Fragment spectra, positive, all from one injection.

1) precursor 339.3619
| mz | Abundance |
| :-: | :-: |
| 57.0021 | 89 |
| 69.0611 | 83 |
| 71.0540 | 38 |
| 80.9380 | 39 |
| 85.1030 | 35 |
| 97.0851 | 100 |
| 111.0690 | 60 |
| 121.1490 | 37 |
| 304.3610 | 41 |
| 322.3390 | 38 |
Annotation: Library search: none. No confident formula. Elutes at 48.9 min.

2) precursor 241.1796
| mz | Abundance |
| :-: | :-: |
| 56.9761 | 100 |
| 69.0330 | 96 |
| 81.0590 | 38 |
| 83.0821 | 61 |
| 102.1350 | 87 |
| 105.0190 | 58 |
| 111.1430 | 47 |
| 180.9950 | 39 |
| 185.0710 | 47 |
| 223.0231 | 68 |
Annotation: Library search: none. No confident formula. Elutes at 48.9 min.

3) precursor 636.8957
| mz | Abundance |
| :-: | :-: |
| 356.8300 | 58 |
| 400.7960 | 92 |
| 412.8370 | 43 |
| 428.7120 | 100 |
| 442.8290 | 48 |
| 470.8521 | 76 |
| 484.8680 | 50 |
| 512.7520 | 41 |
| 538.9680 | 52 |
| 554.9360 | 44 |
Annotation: Reads as inorganic or metal-containing ion. Elutes at 48.8 min.

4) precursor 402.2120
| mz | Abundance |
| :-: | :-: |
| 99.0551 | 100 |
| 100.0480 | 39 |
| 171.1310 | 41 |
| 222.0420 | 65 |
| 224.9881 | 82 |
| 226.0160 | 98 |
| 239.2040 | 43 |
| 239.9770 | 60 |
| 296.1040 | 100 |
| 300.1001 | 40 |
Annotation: Reads as siloxane background ion. This scan alone may not settle the call. Elutes at 48.8 min.

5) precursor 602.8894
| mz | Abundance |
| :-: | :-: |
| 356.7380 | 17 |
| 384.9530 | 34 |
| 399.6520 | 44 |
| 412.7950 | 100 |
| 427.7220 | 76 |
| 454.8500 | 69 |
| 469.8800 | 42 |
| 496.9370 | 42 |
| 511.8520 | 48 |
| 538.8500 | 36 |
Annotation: Reads as inorganic or metal-containing ion. Elutes at 48.8 min.

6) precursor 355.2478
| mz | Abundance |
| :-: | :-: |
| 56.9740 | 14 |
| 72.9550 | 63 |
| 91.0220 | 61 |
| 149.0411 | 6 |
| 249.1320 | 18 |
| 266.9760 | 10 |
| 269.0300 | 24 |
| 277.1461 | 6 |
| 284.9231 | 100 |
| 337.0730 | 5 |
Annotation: Reads as siloxane background ion. This scan alone may not settle the call. Elutes at 48.9 min.

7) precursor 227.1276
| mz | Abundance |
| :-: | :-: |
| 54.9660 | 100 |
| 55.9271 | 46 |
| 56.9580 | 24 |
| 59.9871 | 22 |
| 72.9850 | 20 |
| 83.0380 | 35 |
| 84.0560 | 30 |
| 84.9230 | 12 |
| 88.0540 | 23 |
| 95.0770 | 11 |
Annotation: Composition C12H19O4+; not identified further. This scan alone may not settle the call. Much of the strong signal is not assigned to this ion. Elutes at 48.9 min.

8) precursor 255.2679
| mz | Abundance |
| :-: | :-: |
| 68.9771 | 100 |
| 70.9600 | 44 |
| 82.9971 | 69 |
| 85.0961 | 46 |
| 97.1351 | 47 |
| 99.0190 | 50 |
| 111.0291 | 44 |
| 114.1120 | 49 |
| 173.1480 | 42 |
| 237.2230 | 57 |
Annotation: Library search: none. No confident formula. Elutes at 48.8 min.

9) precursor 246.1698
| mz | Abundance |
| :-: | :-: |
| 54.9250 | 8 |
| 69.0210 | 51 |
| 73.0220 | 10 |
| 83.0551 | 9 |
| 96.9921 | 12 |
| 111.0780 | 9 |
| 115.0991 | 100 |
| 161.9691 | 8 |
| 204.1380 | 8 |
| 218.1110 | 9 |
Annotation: Tentative composition C12H24NO4+. Elutes at 48.8 min.
Peak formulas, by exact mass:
- m/z 96.9921 C4HO3+

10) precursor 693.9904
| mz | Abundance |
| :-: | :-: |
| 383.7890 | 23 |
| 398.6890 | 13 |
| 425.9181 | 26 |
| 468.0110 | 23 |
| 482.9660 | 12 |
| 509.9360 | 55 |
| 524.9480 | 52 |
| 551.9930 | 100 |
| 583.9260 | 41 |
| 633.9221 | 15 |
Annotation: Reads as inorganic or metal-containing ion. Elutes at 48.8 min.

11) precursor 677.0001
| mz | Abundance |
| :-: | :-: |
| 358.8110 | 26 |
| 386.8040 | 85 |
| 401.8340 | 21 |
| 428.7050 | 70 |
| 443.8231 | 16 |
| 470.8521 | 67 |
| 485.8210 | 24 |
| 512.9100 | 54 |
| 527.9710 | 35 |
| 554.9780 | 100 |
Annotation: Reads as inorganic or metal-containing ion. Elutes at 48.9 min.

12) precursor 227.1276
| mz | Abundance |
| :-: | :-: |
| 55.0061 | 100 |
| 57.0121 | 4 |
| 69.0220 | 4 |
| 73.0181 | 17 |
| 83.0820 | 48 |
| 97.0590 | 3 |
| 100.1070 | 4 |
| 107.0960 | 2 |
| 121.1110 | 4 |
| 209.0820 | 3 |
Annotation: Composition C12H19O4+; not identified further. This scan alone may not settle the call. Much of the strong signal is not assigned to this ion. Elutes at 48.8 min.

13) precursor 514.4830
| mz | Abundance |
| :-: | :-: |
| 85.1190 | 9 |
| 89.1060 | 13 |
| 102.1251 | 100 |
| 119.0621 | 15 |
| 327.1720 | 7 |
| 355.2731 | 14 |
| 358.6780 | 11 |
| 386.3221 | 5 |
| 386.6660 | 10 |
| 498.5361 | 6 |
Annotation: Tentative composition C31H64NO4+. This scan alone may not settle the call. Much of the strong signal is not assigned to this ion. Elutes at 48.9 min.

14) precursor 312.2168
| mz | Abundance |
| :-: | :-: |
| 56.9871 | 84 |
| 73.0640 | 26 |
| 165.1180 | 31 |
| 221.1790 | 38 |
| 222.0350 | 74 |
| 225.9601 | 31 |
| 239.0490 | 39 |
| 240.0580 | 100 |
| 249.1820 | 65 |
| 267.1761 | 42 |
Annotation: Tentative composition C17H30NO4+. Much of the strong signal is not assigned to this ion. Elutes at 48.9 min.

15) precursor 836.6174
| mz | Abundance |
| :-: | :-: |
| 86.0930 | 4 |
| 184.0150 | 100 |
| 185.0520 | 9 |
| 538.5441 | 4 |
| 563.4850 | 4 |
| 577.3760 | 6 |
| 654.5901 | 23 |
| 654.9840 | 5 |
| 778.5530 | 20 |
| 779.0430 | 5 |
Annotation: Tentatively the lipid PC 40:4;O (C48H88NO9P, [M+H-H2O]+). Elutes at 48.8 min.
Peak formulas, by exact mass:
- m/z 184.0150 C7H7NO3P+

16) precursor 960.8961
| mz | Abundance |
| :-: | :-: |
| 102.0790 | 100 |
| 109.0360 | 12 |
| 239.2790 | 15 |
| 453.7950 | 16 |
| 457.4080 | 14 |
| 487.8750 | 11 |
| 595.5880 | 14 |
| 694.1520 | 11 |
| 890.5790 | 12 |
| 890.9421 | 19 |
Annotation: Tentative composition C61H118NO6+. Much of the strong signal is not assigned to this ion. Elutes at 48.9 min.

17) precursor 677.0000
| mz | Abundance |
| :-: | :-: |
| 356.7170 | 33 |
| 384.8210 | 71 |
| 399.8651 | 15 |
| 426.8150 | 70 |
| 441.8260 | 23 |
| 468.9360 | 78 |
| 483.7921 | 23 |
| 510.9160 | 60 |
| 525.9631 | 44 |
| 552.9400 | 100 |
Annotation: Reads as inorganic or metal-containing ion. Elutes at 48.9 min.

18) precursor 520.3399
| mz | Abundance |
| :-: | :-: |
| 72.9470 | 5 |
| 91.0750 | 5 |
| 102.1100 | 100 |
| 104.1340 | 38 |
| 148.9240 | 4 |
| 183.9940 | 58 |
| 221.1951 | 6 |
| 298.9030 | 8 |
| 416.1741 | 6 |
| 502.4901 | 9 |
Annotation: Tentative composition C26H51NO7P+. Much of the strong signal is not assigned to this ion. Elutes at 48.9 min.

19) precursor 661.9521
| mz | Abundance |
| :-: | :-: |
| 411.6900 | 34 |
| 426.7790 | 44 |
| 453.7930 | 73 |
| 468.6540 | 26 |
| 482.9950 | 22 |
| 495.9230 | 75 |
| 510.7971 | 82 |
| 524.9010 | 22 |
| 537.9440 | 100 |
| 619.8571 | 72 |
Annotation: Reads as inorganic or metal-containing ion. Elutes at 48.9 min.

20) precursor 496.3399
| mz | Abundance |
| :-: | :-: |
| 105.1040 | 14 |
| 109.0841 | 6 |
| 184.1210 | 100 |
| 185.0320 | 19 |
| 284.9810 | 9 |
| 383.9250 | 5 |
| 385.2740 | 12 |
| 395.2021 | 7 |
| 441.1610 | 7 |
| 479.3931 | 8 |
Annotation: Composition C24H51NO7P+; not identified further. This scan alone may not settle the call. Much of the strong signal is not assigned to this ion. Elutes at 48.9 min.

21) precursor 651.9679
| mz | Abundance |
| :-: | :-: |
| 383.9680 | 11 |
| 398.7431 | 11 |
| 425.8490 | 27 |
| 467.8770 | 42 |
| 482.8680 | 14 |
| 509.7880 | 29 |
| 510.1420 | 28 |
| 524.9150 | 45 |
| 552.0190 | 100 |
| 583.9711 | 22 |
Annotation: Reads as inorganic or metal-containing ion. Elutes at 48.8 min.

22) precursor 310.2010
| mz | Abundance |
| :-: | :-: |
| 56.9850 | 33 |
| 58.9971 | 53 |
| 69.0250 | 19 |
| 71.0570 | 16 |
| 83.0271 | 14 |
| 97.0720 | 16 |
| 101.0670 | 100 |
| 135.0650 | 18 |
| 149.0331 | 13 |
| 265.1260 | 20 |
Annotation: Tentative composition C17H28NO4+. This scan alone may not settle the call. Elutes at 48.8 min.

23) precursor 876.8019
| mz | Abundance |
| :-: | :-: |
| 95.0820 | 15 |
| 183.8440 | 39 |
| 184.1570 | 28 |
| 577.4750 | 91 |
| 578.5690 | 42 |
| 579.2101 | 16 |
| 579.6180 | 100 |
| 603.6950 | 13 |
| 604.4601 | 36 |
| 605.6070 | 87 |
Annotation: Tentative composition C55H106NO6+. Elutes at 48.9 min.

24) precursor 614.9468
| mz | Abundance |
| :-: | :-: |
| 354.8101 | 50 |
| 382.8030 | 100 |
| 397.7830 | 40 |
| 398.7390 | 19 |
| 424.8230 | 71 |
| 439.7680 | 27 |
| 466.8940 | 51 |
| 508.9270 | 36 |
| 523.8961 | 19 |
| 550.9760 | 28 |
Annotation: Reads as inorganic or metal-containing ion. Elutes at 48.8 min.

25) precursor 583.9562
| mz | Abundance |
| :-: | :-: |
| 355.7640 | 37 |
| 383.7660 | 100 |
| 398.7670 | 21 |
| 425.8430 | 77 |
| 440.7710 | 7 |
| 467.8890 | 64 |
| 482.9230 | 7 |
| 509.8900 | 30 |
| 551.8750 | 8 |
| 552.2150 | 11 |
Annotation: Reads as inorganic or metal-containing ion. Elutes at 48.8 min.

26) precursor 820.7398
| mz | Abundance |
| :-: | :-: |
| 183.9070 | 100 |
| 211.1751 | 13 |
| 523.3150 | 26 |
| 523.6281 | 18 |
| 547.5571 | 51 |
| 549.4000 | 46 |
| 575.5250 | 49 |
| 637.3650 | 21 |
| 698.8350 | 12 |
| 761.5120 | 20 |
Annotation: Tentative composition C51H98NO6+. Much of the strong signal is not assigned to this ion. Elutes at 48.9 min.

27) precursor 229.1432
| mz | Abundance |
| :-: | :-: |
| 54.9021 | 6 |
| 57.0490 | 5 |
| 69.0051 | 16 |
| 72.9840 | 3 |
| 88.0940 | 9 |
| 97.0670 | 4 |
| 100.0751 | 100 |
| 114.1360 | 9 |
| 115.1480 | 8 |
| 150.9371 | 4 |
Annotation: Tentative composition C12H21O4+. This ion alone may not settle the call. Much of the strong signal is not assigned to this ion. Elutes at 48.9 min.

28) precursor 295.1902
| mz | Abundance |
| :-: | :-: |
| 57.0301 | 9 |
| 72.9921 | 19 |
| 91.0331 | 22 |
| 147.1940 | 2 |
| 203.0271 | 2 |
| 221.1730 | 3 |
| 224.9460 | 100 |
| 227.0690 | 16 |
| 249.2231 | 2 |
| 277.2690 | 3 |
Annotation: Reads as siloxane background ion. This scan alone may not settle the call. Elutes at 48.9 min.

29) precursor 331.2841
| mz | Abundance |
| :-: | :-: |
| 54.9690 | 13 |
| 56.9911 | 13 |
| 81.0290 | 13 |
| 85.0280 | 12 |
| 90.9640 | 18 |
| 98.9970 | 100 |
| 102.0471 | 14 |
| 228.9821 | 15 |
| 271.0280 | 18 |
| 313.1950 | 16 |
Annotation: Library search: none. No confident formula. Elutes at 48.8 min.

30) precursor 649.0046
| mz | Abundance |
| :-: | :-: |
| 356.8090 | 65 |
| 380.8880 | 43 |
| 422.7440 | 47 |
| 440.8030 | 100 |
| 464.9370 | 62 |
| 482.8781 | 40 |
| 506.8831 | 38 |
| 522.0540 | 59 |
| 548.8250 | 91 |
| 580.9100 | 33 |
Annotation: Reads as inorganic or metal-containing ion. Elutes at 48.8 min.

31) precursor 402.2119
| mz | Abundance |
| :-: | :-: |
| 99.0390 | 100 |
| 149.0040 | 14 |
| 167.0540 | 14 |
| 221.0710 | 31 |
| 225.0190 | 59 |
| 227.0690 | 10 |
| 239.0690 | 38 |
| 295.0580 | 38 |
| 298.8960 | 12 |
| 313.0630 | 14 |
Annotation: Reads as siloxane background ion. This scan alone may not settle the call. Elutes at 48.8 min.

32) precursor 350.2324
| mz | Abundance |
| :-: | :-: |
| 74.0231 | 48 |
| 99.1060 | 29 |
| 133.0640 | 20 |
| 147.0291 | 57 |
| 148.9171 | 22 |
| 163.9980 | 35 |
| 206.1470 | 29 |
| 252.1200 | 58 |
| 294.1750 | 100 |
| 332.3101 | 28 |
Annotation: Tentative composition C20H32NO4+. Much of the strong signal is not assigned to this ion. Elutes at 48.8 min.

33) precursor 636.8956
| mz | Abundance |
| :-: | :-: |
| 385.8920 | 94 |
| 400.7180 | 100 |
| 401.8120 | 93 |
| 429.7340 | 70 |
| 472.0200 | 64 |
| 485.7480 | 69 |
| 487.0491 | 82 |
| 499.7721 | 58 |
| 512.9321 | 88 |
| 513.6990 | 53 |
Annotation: Reads as inorganic or metal-containing ion. Elutes at 48.8 min.

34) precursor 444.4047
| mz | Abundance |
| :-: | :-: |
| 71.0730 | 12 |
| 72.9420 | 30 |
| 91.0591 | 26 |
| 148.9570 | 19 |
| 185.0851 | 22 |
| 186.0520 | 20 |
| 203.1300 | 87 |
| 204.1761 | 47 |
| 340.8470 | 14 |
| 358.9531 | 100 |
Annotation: Tentative composition C26H54NO4+. Much of the strong signal is not assigned to this ion. Elutes at 48.9 min.

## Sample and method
Species: Homo sapiens
Instrument: Orbitrap Eclipse
Preparation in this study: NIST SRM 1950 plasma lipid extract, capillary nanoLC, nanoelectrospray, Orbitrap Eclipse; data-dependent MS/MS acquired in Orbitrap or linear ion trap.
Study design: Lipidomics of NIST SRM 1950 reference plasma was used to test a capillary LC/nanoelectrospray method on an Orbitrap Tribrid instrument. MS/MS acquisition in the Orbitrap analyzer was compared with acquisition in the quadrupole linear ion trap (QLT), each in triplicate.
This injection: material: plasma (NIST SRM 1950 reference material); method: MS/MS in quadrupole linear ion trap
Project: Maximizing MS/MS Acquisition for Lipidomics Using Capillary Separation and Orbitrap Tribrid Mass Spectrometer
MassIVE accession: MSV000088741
